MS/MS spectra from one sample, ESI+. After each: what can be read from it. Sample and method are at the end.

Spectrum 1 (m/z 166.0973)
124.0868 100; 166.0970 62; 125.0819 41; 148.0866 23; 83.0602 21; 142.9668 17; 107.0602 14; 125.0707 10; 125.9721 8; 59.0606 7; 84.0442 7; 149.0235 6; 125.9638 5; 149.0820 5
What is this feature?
Peaks explained: 148.0866 C8H10N3+, 125.0707 C6H9N2O+, 124.0868 C6H10N3+, 107.0602 C6H7N2+, 83.0602 C4H7N2+, 59.0606 C2H7N2+. Ion C8H12N3O+, likely [M+H]+ of C8H11N3O; structure open. (p = 0.85). tR 514 s.
Possible structures for C8H11N3O [M+H]+ (probability): N-(2,5-dimethylpyrimidin-4-yl)acetamide, CC(=O)Nc1nc(C)ncc1C (in silico) (9%); CC(=O)Nc1cnc(C)nc1C (in silico) (4%); CC(=O)Nc1nc(C)cnc1C (in silico) (4%); something else (83%)

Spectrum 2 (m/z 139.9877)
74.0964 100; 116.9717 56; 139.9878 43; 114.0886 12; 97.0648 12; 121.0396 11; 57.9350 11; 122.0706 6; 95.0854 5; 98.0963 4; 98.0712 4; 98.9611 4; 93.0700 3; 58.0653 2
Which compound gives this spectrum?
Likely inorganic or metal-containing ion. A better scan would help confirm this. (p = 0.78). tR 516 s.

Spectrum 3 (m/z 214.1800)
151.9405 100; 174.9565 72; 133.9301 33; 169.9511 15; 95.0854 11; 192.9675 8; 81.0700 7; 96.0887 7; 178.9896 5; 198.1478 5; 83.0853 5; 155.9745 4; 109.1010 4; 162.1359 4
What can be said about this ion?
Main product ions: 198.1478 C11H20NO2+, 95.0854 C7H11+, 83.0853 C6H11+, 81.0700 C6H9+. Tentative composition C12H24NO2+. Much of the strong signal is not assigned to this ion. tR 517 s.

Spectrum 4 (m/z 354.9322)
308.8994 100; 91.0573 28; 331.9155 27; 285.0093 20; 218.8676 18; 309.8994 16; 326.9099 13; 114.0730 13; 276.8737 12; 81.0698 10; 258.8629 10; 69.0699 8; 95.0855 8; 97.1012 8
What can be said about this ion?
Likely inorganic or metal-containing ion. (p = 0.80). tR 517 s.

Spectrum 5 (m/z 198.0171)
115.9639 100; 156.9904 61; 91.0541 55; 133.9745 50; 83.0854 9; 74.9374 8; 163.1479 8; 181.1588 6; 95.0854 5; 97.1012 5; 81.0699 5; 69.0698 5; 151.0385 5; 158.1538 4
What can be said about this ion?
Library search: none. Formula: undetermined. tR 519 s.

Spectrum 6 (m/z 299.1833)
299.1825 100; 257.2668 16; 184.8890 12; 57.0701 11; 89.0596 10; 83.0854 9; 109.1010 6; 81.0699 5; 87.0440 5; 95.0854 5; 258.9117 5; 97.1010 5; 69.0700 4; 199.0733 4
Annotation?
Tentative composition C14H28NaO5+. A better scan would help confirm this. (p = 0.64). tR 520 s.
Possible structures for C14H28O5 [M+Na]+ (probability): 2,3,14-trihydroxytetradecanoic acid, O=C(O)C(O)C(O)CCCCCCCCCCCO (10%); something else (90%)

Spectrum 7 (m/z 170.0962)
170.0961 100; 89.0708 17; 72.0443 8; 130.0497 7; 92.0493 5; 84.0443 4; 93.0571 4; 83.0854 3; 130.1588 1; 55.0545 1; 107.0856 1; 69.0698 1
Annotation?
Assigned ions: 92.0493 C6H6N+, 55.0545 C4H7+. The ion is C12H12N+. tR 521 s.

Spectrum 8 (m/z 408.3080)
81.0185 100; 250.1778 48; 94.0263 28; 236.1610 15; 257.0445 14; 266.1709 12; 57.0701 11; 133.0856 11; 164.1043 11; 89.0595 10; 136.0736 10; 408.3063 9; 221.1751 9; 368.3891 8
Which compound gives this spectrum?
Fragment formulas: 250.1778 C13H25NNaO2+, 94.0263 C3H5NNaO+, 81.0185 CH5O4+. Ion C22H43NNaO4+, likely [M+Na]+ of C22H43NO4; structure open. (p = 0.78). tR 521 s.

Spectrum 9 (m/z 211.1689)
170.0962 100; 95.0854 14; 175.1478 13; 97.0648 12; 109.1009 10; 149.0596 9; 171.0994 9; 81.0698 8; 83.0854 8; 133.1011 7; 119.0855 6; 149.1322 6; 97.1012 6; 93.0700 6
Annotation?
Main product ions: 175.1478 C13H19+, 109.1009 C8H13+, 97.0648 C6H9O+, 95.0854 C7H11+. Ion C13H23O2+, likely [M+H]+ of C13H22O2; structure open. Much of the strong signal is not assigned to this ion. tR 523 s.

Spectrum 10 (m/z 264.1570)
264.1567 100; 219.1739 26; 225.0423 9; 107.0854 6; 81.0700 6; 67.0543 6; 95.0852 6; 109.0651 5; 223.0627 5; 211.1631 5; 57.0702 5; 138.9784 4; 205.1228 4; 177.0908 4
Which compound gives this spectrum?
Likely siloxane background ion. A better scan would help confirm this. (p = 0.91). tR 525 s.

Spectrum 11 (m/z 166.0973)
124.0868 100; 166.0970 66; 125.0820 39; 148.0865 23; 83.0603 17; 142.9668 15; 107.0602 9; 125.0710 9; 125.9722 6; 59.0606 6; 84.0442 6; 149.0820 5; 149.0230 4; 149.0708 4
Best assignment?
Ion C8H12N3O+, likely [M+H]+ of C8H11N3O; structure open. (p = 0.86). tR 526 s.
Possible structures for C8H11N3O [M+H]+ (probability): N-(2,5-dimethylpyrimidin-4-yl)acetamide, CC(=O)Nc1nc(C)ncc1C (in silico) (9%); CC(=O)Nc1cnc(C)nc1C (in silico) (4%); CC(=O)Nc1nc(C)cnc1C (in silico) (4%); something else (83%)

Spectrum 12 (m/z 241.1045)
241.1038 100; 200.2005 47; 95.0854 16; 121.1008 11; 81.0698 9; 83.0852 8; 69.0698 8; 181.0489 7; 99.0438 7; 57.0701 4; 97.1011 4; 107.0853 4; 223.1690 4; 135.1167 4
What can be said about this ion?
Peaks explained: 121.1008 C9H13+, 95.0854 C7H11+, 83.0852 C6H11+, 81.0698 C6H9+. Tentative composition C10H18NaO5+. (p = 0.73). tR 527 s.

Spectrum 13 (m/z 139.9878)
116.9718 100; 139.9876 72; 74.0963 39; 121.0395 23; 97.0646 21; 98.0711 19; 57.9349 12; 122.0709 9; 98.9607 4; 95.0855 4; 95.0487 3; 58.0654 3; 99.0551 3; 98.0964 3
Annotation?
Likely inorganic or metal-containing ion. A better scan would help confirm this. (p = 0.78). tR 527 s.

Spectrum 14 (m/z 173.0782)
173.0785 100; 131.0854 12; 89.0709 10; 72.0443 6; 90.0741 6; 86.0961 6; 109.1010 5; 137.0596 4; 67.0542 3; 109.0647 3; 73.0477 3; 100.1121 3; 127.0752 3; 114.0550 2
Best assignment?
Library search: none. Formula: undetermined. Low-mass fragments fit 114.0550 C5H8NO2+. tR 527 s.

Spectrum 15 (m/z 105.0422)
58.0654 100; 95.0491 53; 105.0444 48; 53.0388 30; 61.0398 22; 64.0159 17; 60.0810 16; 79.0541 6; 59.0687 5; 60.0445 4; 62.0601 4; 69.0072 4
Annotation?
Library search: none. Formula: undetermined. Low-mass fragments fit 53.0388 C4H5+. tR 528 s.

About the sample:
Instrument: Q Exactive
Run type: blank
Method: C18 positive ESI Q Exactive Plus
Dataset: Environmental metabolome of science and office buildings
